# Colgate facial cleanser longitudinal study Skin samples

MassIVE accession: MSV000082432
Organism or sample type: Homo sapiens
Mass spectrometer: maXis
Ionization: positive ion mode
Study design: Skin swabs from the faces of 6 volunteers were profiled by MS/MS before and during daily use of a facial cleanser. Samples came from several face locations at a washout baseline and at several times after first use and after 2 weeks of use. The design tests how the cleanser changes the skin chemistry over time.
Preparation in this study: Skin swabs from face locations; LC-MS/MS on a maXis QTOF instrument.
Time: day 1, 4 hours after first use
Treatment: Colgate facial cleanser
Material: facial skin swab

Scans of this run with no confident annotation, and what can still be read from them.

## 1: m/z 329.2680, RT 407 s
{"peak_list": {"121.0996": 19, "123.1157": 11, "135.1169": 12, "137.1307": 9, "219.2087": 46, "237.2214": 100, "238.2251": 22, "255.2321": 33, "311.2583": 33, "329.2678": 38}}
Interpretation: Likely the lipid MG 16:1 (C19H36O4, [M+H]+).
Annotated peaks: 329.2678 C19H37O4+ (precursor) | 311.2583 C19H35O3+ (H2O lost) | 255.2321 C16H31O2+ (C3H6O2 lost) | 237.2214 C16H29O+ (C3H8O3 lost) | 219.2087 C16H27+ (C3H10O4 lost) | 135.1169 C10H15+ (C9H22O4 lost) | 123.1157 C9H15+

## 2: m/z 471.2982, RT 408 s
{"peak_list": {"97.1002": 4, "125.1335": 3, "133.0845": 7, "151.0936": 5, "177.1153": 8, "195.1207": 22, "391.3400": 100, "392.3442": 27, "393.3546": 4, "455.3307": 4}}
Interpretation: Tentative composition C22H47O8S+. Another ion of the same compound would help confirm this.
Annotated peaks: 391.3400 C22H47O5+ (SO3 lost) | 195.1207 C12H19S+ | 133.0845 C6H13O3+ | 97.1002 C7H13+

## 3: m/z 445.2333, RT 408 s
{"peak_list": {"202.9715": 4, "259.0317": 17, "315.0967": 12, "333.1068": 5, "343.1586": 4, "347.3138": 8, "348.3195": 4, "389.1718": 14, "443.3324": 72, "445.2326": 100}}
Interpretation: Tentative composition C20H39NaO7P+.

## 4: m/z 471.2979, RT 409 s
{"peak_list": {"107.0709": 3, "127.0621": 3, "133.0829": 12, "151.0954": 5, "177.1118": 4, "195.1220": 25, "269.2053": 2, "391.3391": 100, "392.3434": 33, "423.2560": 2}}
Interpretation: Tentatively CCCCCCCCCCCCCCOCCOCCOCCOCCOS(=O)(=O)O or a related isomer (C22H46O8S, [M+H]+). Likely class: Organic sulfuric acids and derivatives.
Chance of each structure for C22H46O8S [M+H]+: CCCCCCCCCCCCCCOCCOCCOCCOCCOS(=O)(=O)O (0.70) | none of these (0.30)
Annotated peaks: 391.3391 C22H47O5+ (SO3 lost) | 195.1220 C8H19O5+ | 177.1118 C8H17O4+ | 151.0954 C6H15O4+

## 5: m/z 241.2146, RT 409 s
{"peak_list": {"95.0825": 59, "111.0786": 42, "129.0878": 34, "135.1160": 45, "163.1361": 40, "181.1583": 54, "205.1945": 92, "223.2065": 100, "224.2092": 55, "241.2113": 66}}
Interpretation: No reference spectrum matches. Formula: undetermined. Precursor loses 2 H2O to 205.1945.

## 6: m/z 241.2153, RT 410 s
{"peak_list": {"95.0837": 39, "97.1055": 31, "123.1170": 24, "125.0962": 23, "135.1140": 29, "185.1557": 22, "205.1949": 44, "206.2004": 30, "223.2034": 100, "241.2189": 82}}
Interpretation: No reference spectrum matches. Formula: undetermined. Precursor loses H2O to 223.2034, 2 H2O to 205.1949. Fragments with one fitting formula: 123.1170 C9H15+.

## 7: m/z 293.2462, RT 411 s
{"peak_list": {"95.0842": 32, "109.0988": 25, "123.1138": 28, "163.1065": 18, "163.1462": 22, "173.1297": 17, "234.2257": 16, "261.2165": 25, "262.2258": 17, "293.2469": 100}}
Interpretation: Tentatively the lipid FA 18:3 methyl ester (C19H32O2, [M+H]+). Some main peaks are unassigned, so the spectrum may be mixed.

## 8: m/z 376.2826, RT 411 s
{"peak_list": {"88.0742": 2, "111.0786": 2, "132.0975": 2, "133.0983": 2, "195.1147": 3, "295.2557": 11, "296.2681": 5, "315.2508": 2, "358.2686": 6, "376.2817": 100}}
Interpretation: Tentative composition C23H38NO3+. This scan alone may not settle the call.

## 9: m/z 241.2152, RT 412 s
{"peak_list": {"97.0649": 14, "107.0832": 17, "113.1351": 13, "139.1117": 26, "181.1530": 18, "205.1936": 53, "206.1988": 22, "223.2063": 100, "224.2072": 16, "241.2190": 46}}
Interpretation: Ion formula C15H29O2+; adduct and structure open. This scan alone may not settle the call.
Chance of each structure for C15H28O2 [M+H]+: 6-decyloxan-2-one, CCCCCCCCCCC1CCCC(=O)O1 (0.16) | Cyclopentadecanolide, O=C1CCCCCCCCCCCCCCO1 (0.04) | 5-undecyloxolan-2-one, CCCCCCCCCCCC1CCC(=O)O1 (0.03) | none of these (0.77)
Annotated peaks: 223.2063 C15H27O+ (H2O lost) | 205.1936 C15H25+ (2 H2O lost) | 139.1117 C9H15O+ (C6H14O lost) | 97.0649 C6H9O+ (C9H20O lost)

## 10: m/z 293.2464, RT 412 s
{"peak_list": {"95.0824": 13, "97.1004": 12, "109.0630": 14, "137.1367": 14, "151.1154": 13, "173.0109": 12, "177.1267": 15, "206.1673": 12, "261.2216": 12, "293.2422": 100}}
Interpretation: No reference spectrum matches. Formula: undetermined. Precursor loses CH4O to 261.2216. Fragments with one fitting formula: 97.1004 C7H13+.

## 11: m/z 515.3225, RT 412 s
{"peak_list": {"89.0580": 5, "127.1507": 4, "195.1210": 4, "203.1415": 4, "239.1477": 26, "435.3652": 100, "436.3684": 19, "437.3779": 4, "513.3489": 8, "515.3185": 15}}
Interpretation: Tentative composition C24H51O9S+. This scan alone may not settle the call.
Chance of each structure for C24H50O9S [M+H]+: CCCCCCCCCCCCCCOCCOCCOCCOCCOCCOS(=O)(=O)O (0.24) | none of these (0.76)
Annotated peaks: 515.3185 C24H51O9S+ (precursor) | 435.3652 C24H51O6+ (SO3 lost) | 203.1415 C14H19O+

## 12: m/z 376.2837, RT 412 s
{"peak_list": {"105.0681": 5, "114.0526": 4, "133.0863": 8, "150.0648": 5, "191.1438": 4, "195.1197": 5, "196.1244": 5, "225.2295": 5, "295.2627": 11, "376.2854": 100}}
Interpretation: Tentative composition C23H38NO3+.

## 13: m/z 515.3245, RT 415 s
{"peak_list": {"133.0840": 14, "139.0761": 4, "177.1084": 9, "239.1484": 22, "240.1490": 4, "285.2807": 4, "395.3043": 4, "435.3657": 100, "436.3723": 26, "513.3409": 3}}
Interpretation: C24H51O9S+; most likely C24H50O9S as [M+H]+. No structure assigned. This scan alone may not settle the call.
Chance of each structure for C24H50O9S [M+H]+: CCCCCCCCCCCCCCOCCOCCOCCOCCOCCOS(=O)(=O)O (0.24) | none of these (0.76)
Annotated peaks: 435.3657 C24H51O6+ (SO3 lost) | 239.1484 C10H23O6+

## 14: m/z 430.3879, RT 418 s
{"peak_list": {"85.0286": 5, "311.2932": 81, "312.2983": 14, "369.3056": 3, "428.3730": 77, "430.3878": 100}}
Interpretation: Tentative composition C25H52NO4+.

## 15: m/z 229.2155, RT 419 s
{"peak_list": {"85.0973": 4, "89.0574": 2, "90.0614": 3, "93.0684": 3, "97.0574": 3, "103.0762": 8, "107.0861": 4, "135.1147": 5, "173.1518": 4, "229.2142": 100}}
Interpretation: C14H29O2+; most likely C14H28O2 as [M+H]+. No structure assigned.

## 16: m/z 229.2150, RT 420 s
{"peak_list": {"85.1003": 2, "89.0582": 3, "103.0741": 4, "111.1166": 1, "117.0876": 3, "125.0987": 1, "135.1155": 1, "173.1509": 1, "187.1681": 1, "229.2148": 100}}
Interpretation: Ion formula C14H29O2+; adduct and structure open. This scan alone may not settle the call.

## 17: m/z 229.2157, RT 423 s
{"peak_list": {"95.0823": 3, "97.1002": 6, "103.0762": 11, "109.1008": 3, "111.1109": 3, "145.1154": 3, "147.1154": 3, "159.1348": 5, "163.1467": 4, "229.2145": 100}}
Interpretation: Ion formula C14H29O2+; adduct and structure open.

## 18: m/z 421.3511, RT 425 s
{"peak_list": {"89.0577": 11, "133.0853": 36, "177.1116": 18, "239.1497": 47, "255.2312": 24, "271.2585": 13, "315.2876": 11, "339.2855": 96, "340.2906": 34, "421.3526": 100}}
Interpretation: Tentative composition C23H49O6+. This scan alone may not settle the call.

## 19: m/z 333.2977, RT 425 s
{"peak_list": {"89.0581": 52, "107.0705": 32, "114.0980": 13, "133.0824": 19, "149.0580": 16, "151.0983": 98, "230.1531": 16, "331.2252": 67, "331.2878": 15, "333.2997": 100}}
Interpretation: C19H41O4+; most likely C19H40O4 as [M+H]+. No structure assigned. Some main peaks are unassigned, so the spectrum may be mixed.

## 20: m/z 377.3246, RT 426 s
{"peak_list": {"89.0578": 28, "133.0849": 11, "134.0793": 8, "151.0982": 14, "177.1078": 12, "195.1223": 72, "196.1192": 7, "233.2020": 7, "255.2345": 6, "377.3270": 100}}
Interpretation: C21H45O5+; most likely C21H44O5 as [M+H]+. No structure assigned. This scan alone may not settle the call.
Chance of each structure for C21H44O5 [M+H]+: 2-[2-[2-(2-tridecoxyethoxy)ethoxy]ethoxy]ethanol, CCCCCCCCCCCCCOCCOCCOCCOCCO (0.30) | 1-[2-[2-[2-(2-pentoxyethoxy)ethoxy]ethoxy]ethoxy]octane, CCCCCCCCOCCOCCOCCOCCOCCCCC (0.04) | 1-[2-[2-[2-(2-hexoxyethoxy)ethoxy]ethoxy]ethoxy]heptane, CCCCCCCOCCOCCOCCOCCOCCCCCC (0.04) | 2-[2-[2-(2-tridecan-6-yloxyethoxy)ethoxy]ethoxy]ethanol, CCCCCCCC(CCCCC)OCCOCCOCCOCCO (0.03) | none of these (0.59)
Annotated peaks: 377.3270 C21H45O5+ (precursor) | 195.1223 C8H19O5+ (C13H26 lost)

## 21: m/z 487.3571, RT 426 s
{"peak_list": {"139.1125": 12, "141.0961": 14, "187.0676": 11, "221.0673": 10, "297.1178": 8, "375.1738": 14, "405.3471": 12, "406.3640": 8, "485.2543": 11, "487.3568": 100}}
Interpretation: Tentative composition C25H52NaO7+. Another ion of the same compound would help confirm this.

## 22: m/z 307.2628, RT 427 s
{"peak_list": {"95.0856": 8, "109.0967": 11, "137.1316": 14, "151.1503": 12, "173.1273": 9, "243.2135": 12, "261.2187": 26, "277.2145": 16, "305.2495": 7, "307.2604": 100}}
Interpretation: Likely the lipid FA 18:3 ethyl ester (C20H34O2, [M+H]+).

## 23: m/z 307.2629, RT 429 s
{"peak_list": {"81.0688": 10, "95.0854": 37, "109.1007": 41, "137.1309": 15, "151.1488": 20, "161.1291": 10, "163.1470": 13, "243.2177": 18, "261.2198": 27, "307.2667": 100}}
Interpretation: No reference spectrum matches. Formula: undetermined. Precursor loses C2H6O to 261.2198. Fragments with one fitting formula: 151.1488 C11H19+, 109.1007 C8H13+, 95.0854 C7H11+.

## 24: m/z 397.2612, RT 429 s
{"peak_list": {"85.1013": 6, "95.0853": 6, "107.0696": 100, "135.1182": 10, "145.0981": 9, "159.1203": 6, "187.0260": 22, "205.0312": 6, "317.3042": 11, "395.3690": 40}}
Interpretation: C19H41O6S+; most likely C19H40O6S as [M+H]+. No structure assigned.
Chance of each structure for C19H40O6S [M+H]+: CCCCCCCCCCCC(CCS(=O)(=O)O)COCCOCCO (0.20) | CCCCCCCCCCCCCCC(O)C(O)C(CO)OS(C)(=O)=O (0.05) | none of these (0.75)
Annotated peaks: 317.3042 C19H41O3+ (SO3 lost) | 187.0260 C4H11O6S+ | 159.1203 C9H19S+ | 107.0696 C4H11O3+ | 95.0853 C7H11+ | 85.1013 C6H13+

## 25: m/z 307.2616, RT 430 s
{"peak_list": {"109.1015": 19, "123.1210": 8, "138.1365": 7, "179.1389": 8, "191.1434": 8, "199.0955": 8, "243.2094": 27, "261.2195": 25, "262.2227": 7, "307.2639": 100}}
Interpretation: Tentatively the lipid FA 18:3 ethyl ester (C20H34O2, [M+H]+).

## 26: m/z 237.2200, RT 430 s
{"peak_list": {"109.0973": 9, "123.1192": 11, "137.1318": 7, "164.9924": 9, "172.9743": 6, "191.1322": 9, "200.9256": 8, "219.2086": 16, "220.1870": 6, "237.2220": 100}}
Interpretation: Tentatively Isobornyl cyclohexanol, CC1C2CC(CC2C2CCCC(O)C2)C1(C)C (C16H28O, [M+H]+).

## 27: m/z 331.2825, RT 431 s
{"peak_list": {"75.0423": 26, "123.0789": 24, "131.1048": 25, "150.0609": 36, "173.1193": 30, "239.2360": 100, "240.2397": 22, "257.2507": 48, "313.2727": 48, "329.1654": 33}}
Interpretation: Tentatively the lipid MG 16:0 (C19H38O4, [M+H]+). Some main peaks are unassigned, so the spectrum may be mixed.

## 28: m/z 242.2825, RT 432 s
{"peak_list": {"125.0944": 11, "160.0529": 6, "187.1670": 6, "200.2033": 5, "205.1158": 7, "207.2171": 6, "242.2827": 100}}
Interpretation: Ion formula C16H36N+; adduct and structure open. This scan alone may not settle the call.

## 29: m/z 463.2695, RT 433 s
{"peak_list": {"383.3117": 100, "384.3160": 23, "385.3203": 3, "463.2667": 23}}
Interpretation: [M+Na]+ of C21H44O7S; probably 2-[2-(2-pentadecoxyethoxy)ethoxy]ethyl hydrogen sulfate, CCCCCCCCCCCCCCCOCCOCCOCCOS(=O)(=O)O or a near isomer. Likely class: Organic sulfuric acids and derivatives.
Chance of each structure for C21H44O7S [M+Na]+: 2-[2-(2-pentadecoxyethoxy)ethoxy]ethyl hydrogen sulfate, CCCCCCCCCCCCCCCOCCOCCOCCOS(=O)(=O)O (0.71) | none of these (0.29)
Annotated peaks: 463.2667 C21H44NaO7S+ (precursor) | 383.3117 C21H44NaO4+ (SO3 lost)

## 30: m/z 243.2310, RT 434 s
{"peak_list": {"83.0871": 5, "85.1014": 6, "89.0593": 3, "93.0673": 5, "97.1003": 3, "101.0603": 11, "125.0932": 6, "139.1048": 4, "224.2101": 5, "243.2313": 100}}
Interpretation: C15H31O2+; most likely C15H30O2 as [M+H]+. No structure assigned.

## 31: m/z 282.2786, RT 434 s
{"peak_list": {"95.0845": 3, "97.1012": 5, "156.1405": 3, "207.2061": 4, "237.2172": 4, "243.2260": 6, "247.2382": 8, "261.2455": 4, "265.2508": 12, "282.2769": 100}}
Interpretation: C18H36NO+; most likely C18H35NO as [M+H]+. No structure assigned.

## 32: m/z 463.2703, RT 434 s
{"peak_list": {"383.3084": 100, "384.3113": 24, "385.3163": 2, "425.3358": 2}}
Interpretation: Tentative composition C21H44NaO7S+. This scan alone may not settle the call. Some main peaks are unassigned, so the spectrum may be mixed.

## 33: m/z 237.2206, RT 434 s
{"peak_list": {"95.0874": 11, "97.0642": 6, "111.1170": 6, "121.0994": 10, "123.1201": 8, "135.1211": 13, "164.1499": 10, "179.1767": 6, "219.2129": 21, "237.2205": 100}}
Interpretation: Ion formula C16H29O+; adduct and structure open.

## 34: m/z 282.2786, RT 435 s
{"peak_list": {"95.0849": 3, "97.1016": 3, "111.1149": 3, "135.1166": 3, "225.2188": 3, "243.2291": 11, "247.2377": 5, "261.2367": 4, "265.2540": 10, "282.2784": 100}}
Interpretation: Ion formula C18H36NO+; adduct and structure open.
